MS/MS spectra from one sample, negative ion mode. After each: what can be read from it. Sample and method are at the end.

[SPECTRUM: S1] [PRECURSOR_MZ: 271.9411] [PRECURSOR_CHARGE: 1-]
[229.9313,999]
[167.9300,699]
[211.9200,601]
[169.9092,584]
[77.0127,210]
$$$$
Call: Likely inorganic or metal-containing ion. Confidence 0.80. Eluted at 11.5 min. Collision energy 40.

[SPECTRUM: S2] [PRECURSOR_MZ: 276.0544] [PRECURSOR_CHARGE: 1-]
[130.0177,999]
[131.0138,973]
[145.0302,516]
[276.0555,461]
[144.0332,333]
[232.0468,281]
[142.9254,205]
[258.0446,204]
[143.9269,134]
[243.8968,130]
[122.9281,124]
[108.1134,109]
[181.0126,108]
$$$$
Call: Neutral losses: H2O to 258.0446. Candidate ion formulas, none certain: C13H11ClN3O2- (58% of fragment height). Eluted at 11.7 min. Collision energy 40.

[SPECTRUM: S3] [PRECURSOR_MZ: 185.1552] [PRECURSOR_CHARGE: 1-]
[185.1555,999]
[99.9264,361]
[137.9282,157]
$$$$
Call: Tentative composition C11H21O2-. A better scan would help confirm this. Eluted at 11.8 min. Collision energy 40.

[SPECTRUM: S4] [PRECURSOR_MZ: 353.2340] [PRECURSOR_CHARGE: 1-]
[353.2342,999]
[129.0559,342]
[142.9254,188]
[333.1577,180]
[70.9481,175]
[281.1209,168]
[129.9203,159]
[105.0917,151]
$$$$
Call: Tentative composition C20H33O5-. Eluted at 11.7 min. Collision energy 40.

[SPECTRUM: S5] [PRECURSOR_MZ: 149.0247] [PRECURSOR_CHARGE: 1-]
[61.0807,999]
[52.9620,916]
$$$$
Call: Tentative composition C8H5O3-. A better scan would help confirm this. Some main peaks are unassigned, so the spectrum may be mixed. Eluted at 11.8 min. Collision energy 40.

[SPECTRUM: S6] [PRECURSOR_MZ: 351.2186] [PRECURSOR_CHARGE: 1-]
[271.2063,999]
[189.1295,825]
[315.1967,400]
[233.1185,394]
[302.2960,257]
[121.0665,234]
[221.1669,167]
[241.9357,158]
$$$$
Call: Ion formula C20H31O5-; adduct and structure open. Likely class: Fatty Acyls. Confidence 1.00. Eluted at 11.5 min. Collision energy 40.
Peak assignments: m/z 315.1967 C20H27O3- loss of 2 H2O; m/z 233.1185 C14H17O3-; m/z 189.1295 C13H17O-; m/z 121.0665 C8H9O-

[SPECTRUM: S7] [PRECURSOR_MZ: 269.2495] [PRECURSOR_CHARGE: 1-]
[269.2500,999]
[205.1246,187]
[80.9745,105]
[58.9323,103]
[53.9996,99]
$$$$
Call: Tentative composition C17H33O2-. The spectrum may be mixed. Eluted at 11.6 min. Collision energy 40.

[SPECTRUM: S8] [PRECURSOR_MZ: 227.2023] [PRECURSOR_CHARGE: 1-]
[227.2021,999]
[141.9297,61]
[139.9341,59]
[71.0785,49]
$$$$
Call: Ion formula C14H27O2-; adduct and structure open. Eluted at 11.8 min. Collision energy 40.

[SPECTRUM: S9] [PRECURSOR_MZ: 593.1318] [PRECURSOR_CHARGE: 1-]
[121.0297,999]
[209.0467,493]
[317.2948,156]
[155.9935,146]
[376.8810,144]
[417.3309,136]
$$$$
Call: Tentative composition C30H25O13-. Confidence 0.76. Eluted at 11.7 min. Collision energy 40.
Chance of each structure for C30H26O13 [M-H]-: O=C(O)c1ccc(C(=O)OCCOC(=O)c2ccc(C(=O)OCCOC(=O)c3ccc(C(=O)OCCO)cc3)cc2)cc1, p=0.11; not listed, p=0.89
Peak assignments: m/z 209.0467 C10H9O5-; m/z 121.0297 C7H5O2-

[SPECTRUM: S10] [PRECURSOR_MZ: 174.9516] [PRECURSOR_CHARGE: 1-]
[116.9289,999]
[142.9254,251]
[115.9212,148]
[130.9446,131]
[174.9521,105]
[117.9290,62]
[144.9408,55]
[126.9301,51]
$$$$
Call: Likely inorganic or metal-containing ion. Confidence 0.80. Eluted at 11.6 min. Collision energy 40.

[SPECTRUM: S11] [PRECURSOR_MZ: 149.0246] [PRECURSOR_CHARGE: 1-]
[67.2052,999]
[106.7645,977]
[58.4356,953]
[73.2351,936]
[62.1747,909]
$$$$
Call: Tentative composition C8H5O3-. A better scan would help confirm this. Some main peaks are unassigned, so the spectrum may be mixed. Eluted at 11.6 min. Collision energy 40.

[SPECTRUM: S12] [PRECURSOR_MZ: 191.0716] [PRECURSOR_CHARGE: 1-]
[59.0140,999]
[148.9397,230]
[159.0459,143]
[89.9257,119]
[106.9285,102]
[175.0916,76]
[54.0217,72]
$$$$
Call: Neutral losses: CH4O to 159.0459. Candidate ion formulas, none certain: C11H11O3- (45% of fragment height). Top candidate: [M-H]- of C11H12O3. If C11H11O3-: main product ions: 159.0459 C10H7O2-, 59.0140 C2H3O2-. Eluted at 11.8 min. Collision energy 40.

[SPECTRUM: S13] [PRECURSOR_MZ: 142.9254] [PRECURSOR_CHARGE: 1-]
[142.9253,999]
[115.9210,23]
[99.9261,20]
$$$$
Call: Tentative composition C3BrN2-. Eluted at 11.8 min. Collision energy 40.

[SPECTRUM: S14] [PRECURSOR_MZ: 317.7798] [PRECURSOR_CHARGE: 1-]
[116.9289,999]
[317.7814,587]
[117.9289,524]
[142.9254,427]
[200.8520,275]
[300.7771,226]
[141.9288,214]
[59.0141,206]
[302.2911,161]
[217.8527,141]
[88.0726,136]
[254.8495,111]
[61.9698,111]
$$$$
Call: Likely inorganic or metal-containing ion. Confidence 0.80. Eluted at 11.7 min. Collision energy 40.

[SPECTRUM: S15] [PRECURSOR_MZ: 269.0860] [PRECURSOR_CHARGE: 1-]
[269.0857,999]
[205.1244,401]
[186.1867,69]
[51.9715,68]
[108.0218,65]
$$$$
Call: Tentative composition C13H17O4S-. A better scan would help confirm this. Confidence 0.81. The spectrum may be mixed. Eluted at 11.6 min. Collision energy 40.
Peak assignments: m/z 269.0857 C13H17O4S- (precursor); m/z 205.1244 C13H17O2- loss of O2S; m/z 108.0218 C6H4O2-•

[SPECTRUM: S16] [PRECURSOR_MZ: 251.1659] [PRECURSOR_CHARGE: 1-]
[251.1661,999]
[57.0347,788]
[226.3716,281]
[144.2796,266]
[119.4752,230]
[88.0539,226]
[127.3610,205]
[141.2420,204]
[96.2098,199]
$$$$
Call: Ion formula C15H23O3-; adduct and structure open. A better scan would help confirm this. Eluted at 11.6 min. Collision energy 40.

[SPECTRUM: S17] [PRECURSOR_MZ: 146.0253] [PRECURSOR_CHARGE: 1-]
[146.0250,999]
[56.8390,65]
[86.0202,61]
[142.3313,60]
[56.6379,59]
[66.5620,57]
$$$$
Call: Tentative composition C8H4NO2-. A better scan would help confirm this. Eluted at 11.6 min. Collision energy 40.

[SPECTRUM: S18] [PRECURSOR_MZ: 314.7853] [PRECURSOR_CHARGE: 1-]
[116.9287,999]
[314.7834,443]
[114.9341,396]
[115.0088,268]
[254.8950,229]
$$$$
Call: Likely inorganic or metal-containing ion. Confidence 0.65. Eluted at 11.6 min. Collision energy 40.

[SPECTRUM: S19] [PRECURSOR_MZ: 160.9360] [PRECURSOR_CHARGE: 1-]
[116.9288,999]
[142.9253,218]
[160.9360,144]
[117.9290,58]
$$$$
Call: Likely inorganic or metal-containing ion. Confidence 0.80. Eluted at 11.7 min. Collision energy 40.

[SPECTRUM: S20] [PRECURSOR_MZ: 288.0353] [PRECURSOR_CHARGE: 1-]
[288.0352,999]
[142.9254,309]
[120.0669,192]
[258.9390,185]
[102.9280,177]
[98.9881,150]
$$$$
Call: Likely inorganic or metal-containing ion. Confidence 0.65. Eluted at 11.7 min. Collision energy 40.

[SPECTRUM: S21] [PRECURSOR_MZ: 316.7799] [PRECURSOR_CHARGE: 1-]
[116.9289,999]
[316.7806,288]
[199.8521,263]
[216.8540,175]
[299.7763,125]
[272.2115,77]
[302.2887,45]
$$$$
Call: Likely inorganic or metal-containing ion. Confidence 0.80. Eluted at 11.5 min. Collision energy 40.

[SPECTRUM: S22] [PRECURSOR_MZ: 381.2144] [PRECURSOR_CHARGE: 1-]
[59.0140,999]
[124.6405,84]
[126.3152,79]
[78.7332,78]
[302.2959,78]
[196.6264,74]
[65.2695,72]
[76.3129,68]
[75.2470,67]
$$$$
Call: Tentative composition C17H33O9-. A better scan would help confirm this. Confidence 0.82. Eluted at 11.5 min. Collision energy 40.
Peak assignments: m/z 59.0140 C2H3O2-

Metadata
Sample origin: Mus musculus
Acquired on: Thermo Q Exactive HF hybrid Orbitrap
Study design: Metabolomics of the anterior cingulate cortex of two autism mouse models (Shank3b knockout and FMR1 knockout) compared with their wild-type controls. The design has four mice per genotype plus pooled QC runs.
Genotype: wild type
Strain: FVB129 (wild-type control for FMR1)
Material: anterior cingulate cortex
Run details: chromatography: Reversed phase; Thermo Hypersil GOLD aQ (100 x 2.1mm,1.9um); treatment: WT
Project: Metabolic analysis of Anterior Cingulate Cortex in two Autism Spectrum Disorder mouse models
